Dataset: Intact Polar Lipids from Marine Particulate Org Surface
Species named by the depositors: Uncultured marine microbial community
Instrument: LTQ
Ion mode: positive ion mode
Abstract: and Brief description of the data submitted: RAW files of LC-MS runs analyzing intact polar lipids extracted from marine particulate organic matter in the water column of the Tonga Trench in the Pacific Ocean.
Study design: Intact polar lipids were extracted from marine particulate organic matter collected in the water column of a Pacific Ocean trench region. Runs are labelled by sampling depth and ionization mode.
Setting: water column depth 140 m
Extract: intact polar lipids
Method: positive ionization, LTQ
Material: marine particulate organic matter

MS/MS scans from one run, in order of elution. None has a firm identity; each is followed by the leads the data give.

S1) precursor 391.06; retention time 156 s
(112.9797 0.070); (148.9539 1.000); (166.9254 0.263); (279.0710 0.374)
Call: Likely inorganic or metal-containing ion. Estimated probability 0.65.

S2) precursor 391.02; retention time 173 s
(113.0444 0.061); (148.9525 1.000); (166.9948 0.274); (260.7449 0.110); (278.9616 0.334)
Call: Likely inorganic or metal-containing ion. Estimated probability 0.65.

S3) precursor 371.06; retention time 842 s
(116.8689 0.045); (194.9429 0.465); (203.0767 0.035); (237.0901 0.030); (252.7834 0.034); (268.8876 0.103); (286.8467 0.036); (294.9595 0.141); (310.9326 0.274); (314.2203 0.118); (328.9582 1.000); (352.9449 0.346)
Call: Likely inorganic or metal-containing ion. Estimated probability 0.65.

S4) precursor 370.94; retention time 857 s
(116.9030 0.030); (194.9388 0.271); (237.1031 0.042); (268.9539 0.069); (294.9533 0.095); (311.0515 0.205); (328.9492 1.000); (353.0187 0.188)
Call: Likely inorganic or metal-containing ion. Estimated probability 0.65.

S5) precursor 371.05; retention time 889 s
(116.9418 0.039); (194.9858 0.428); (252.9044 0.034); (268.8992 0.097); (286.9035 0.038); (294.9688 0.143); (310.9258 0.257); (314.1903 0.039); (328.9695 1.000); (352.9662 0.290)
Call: Likely inorganic or metal-containing ion. Estimated probability 0.65.

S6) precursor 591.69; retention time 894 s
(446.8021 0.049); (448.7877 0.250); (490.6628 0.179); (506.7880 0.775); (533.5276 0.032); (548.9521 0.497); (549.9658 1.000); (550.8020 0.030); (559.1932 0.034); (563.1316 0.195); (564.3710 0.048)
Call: Likely inorganic or metal-containing ion. Estimated probability 0.65.

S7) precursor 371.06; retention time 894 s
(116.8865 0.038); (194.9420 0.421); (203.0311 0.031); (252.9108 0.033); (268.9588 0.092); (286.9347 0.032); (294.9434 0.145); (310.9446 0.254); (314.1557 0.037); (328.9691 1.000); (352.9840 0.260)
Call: Likely inorganic or metal-containing ion. Estimated probability 0.65.

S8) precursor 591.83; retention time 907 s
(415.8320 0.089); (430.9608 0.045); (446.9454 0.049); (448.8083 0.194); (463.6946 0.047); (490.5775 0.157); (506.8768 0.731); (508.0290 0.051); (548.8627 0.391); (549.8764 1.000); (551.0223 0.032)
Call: Likely inorganic or metal-containing ion. Estimated probability 0.65.
